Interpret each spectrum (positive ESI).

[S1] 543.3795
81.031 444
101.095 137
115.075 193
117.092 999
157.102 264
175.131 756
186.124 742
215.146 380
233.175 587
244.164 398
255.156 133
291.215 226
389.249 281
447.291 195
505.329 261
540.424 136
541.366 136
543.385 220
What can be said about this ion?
By mass alone: 115.075 C6H11O2+, 101.095 C6H13O+. Formula: undetermined. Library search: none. RT 410 s.

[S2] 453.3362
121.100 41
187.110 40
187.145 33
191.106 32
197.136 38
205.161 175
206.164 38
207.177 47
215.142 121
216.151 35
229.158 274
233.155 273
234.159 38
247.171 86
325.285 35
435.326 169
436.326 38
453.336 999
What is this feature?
Ion formula C30H45O3+; adduct and structure open. This scan alone may not settle the call. RT 412 s.

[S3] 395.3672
81.070 67 C6H9+
83.085 25 C6H11+
85.102 24 C6H13+
95.085 24 C7H11+
97.101 23 C7H13+
111.116 25 C8H15+
131.084 27 C10H11+
133.100 69 C10H13+
145.100 120 C11H13+
147.116 54 C11H15+
157.100 23 C12H13+
159.118 100
173.133 35 C13H17+
187.146 23
213.163 29 C16H21+
241.194 24 C18H25+
255.210 33 C19H27+
395.367 999 C29H47+ precursor
Which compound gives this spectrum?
Tentative composition C29H47+. Class: Steroids and steroid derivatives. (p = 0.88). RT 412 s.
Ranked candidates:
- Ikshusterol, CCC(CCC(C)C1CCC2C3C(O)C=C4CC(O)CCC4(C)C3CCC12C)C(C)C as [M+H-2H2O]+, p=0.19
- Stigmast-4-ene-3,6-diol, CCC(CCC(C)C1CCC2C3CC(O)C4=CC(O)CCC4(C)C3CCC12C)C(C)C as [M+H-2H2O]+, p=0.04
- CCC(CCC(C)C1CCC2C3C=CC4=CC=CCC4(C)C3CCC12C)C(C)C as [M+H]+, p=0.04
- none of these, p=0.73

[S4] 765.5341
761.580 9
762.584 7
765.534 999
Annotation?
Tentative composition C38H78NaO13+. This ion alone may not settle the call. RT 413 s.

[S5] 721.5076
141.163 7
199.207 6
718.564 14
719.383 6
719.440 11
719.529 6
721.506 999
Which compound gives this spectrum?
Tentative composition C36H74NaO12+. This ion alone may not settle the call. RT 413 s.

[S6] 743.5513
85.101 662 C6H13+
89.061 282
101.096 180 C6H13O+
117.091 529 C6H13O2+
133.085 644 C6H13O3+
141.164 999 C10H21+
177.113 262
199.205 494 C13H27O+
221.137 204 C10H21O5+
257.247 745 C16H33O2+
258.248 244
315.287 325
371.224 424
411.258 357 C19H39O9+
429.271 319
469.301 266 C22H45O10+
483.369 452
527.341 244 C25H51O11+
Which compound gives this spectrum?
Tentative composition C38H79O13+. (p = 0.83). RT 414 s.
Ranked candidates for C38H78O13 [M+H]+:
- CCCCCCCCCCCCCCOCCOCCOCCOCCOCCOCCOCCOCCOCCOCCOCCOCCO, p=0.09
- CCCCCCCCCCCCCCCCOC(O)COCCOCCOCCOCCOCCOCCOCCOCCOCCOCCO, p=0.04
- CCCCCCCCCCCCCCCCOCCOCCOCCOCCOCC(O)COCC(O)COCCOCCOCCOCCO, p=0.04
- none of these, p=0.83

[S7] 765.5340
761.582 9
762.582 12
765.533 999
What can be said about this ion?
Tentative composition C38H78NaO13+. This ion alone may not settle the call. RT 414 s.

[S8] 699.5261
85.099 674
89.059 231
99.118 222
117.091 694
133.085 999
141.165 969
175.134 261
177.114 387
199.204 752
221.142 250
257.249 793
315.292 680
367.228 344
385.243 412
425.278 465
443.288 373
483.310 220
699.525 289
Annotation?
Tentative composition C36H75O12+. RT 415 s.

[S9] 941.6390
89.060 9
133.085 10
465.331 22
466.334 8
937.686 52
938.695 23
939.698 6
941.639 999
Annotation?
By mass alone: 133.085 C6H13O3+, 89.060 C4H9O2+. Possible markers: 133.085 (polyethylene glycol unit), 89.060 (polyethylene glycol unit). Formula: undetermined. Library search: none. RT 417 s.

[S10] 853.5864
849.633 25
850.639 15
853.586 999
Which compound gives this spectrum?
Tentative composition C42H86NaO15+. This ion alone may not settle the call. RT 418 s.

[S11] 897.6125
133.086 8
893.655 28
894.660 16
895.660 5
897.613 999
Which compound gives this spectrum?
Tentative composition C44H90NaO16+. This ion alone may not settle the call. RT 419 s.

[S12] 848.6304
85.102 40 C6H13+
87.044 51 C4H7O2+
89.059 256 C4H9O2+
117.090 57 C6H13O2+
131.069 27
133.085 300 C6H13O3+
134.089 49
141.165 19
177.110 95
197.226 33 C14H29+
198.226 27
309.191 18
787.581 55
831.607 84
832.607 45
845.583 20
846.584 18
848.632 999 C42H90NO15+ precursor
What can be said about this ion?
Tentative composition C42H90NO15+. This scan alone may not settle the call. (p = 0.73). RT 419 s.
Ranked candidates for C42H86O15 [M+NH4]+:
- CCCCCCCCCCCCCCOCCOCCOCCOCCOCCOCCOCCOCCOCCOCCOCCOCCOCCOCCO, p=0.24
- none of these, p=0.76

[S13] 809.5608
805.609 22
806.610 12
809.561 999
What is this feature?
Tentative composition C40H82NaO14+. This ion alone may not settle the call. RT 419 s.

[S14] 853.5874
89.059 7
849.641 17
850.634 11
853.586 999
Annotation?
Tentative composition C42H86NaO15+. This ion alone may not settle the call. RT 419 s.

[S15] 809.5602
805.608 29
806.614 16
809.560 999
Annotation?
Tentative composition C40H82NaO14+. This ion alone may not settle the call. RT 420 s.

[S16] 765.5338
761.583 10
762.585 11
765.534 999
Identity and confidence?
Tentative composition C38H78NaO13+. This ion alone may not settle the call. RT 420 s.

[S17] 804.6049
85.101 51 C6H13+
89.060 248 C4H9O2+
103.038 37 C4H7O3+
117.093 36
127.147 35 C9H19+
133.086 187 C6H13O3+
141.163 44 C10H21+
177.112 84 C8H17O4+
221.137 57
285.283 39
329.304 35 C20H41O3+
449.304 28
743.550 137 C38H79O13+ loss of C2H7NO
744.559 33
787.575 76 C40H83O14+ loss of NH3
788.581 43
801.517 30
804.605 999 C40H86NO14+ precursor
Identity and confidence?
C40H86NO14+; most likely C40H82O14 as [M+NH4]+. No structure assigned. (p = 0.75). RT 420 s.
Ranked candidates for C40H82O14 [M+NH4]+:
- CCCCCCCCCCCCCCOCCOCCOCCOCCOCCOCCOCCOCCOCCOCCOCCOCCOCCO, p=0.40
- none of these, p=0.60

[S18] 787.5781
85.101 135 C6H13+
89.059 325 C4H9O2+
117.091 79 C6H13O2+
133.086 343 C6H13O3+
177.113 304 C8H17O4+
221.137 118 C10H21O5+
265.164 119 C12H25O6+
283.263 45 C18H35O2+
285.278 197 C18H37O2+
309.192 66
329.303 117 C20H41O3+
353.219 72
397.246 56
591.358 59 C26H55O14+
592.367 43
783.502 53
784.507 42
787.579 999 C40H83O14+ precursor
What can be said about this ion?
C40H83O14+; most likely C40H82O14 as [M+H]+. No structure assigned. (p = 0.80). RT 421 s.
Ranked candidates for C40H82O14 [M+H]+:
- CCCCCCCCCCCCCCOCCOCCOCCOCCOCCOCCOCCOCCOCCOCCOCCOCCOCCO, p=0.35
- none of these, p=0.65

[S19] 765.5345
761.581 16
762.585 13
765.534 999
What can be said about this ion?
Tentative composition C38H78NaO13+. This ion alone may not settle the call. RT 421 s.

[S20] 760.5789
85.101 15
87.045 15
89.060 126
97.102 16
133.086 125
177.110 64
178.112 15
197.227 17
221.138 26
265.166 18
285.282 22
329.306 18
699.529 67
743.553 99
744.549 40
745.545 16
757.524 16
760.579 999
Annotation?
Tentatively CCCCCCCCCCCCCCOCCOCCOCCOCCOCCOCCOCCOCCOCCOCCOCCOCCO or a related isomer (C38H78O13, [M+NH4]+). RT 421 s.

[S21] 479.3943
85.101 840 C6H13+
86.106 94
89.060 329
99.079 76
99.117 233 C7H15+
101.095 195 C6H13O+
103.077 84
117.090 532 C6H13O2+
141.164 999 C10H21+
142.169 67
147.099 113
175.113 71
199.205 237 C13H27O+
205.141 169
257.246 201 C16H33O2+
281.198 166
477.345 73
479.391 132 C26H55O7+ precursor
Which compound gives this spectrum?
C26H55O7+; most likely C26H54O7 as [M+H]+. No structure assigned. (p = 0.77). RT 421 s.
Ranked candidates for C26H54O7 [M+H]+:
- CCCCCCCCCCCCOCC(C)OCC(C)OCCOCCOCCOCCO, p=0.21
- CCCCCCCCCCCCOCCOCCOCCOCCOCCOCCOCC, p=0.10
- CCCCCCCCCCOCCOCCOCCOCCOCCOCCCCCCO, p=0.06
- 3,6,9,12,15,18-Hexaoxadotriacontan-1-ol, CCCCCCCCCCCCCCOCCOCCOCCOCCOCCOCCO, p=0.05
- CCCCCCCCCCCCCC(O)OCCOCCOCCOCCOCCOCC, p=0.03
- none of these, p=0.55

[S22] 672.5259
85.100 40
87.044 19 C4H7O2+
89.060 185 C4H9O2+
90.062 19
117.090 29 C6H13O2+
133.086 139 C6H13O3+
177.113 84
197.225 19 C14H29+
221.141 20
285.278 40 C18H37O2+
329.304 26 C20H41O3+
611.472 95 C32H67O10+ loss of C2H7NO
612.476 29
655.500 230
656.502 77
657.503 24
670.934 24
672.526 999 C34H74NO11+ precursor
Annotation?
C34H74NO11+; most likely C34H70O11 as [M+NH4]+. No structure assigned. Class: Organooxygen compounds. (p = 0.94). RT 424 s.
Ranked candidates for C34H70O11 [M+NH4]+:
- CCCCCCCCCCCCCCOCCOCCOCCOCCOCCOCCOCCOCCOCCOCCO, p=0.49
- none of these, p=0.51

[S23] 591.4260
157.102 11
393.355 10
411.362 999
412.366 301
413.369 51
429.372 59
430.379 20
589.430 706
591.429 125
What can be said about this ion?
C35H59O7+; most likely C35H58O7 as [M+H]+. No structure assigned. RT 424 s.

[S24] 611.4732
85.101 100 C6H13+
89.059 613 C4H9O2+
117.091 89 C6H13O2+
133.086 629 C6H13O3+
134.089 64
177.112 478 C8H17O4+
178.115 53
197.226 78 C14H29+
221.137 174 C10H21O5+
241.255 78
265.165 112
285.279 253 C18H37O2+
286.282 81
309.187 58
329.305 135
330.308 66
415.253 187 C18H39O10+
611.472 999 C32H67O10+ precursor
What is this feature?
Likely CCCCCCCCCCCCCCOCCOCCOCCOCCOCCOCCOCCOCCOCCO or a close isomer (C32H66O10, [M+H]+). Class: Organooxygen compounds. (p = 0.72). RT 425 s.
Ranked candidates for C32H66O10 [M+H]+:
- CCCCCCCCCCCCCCOCCOCCOCCOCCOCCOCCOCCOCCOCCO, p=0.72
- none of these, p=0.28

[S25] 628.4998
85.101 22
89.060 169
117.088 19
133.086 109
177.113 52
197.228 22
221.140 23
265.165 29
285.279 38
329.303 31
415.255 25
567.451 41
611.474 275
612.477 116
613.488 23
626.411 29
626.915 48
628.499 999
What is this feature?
C32H70NO10+; most likely C32H66O10 as [M+NH4]+. No structure assigned. RT 425 s.
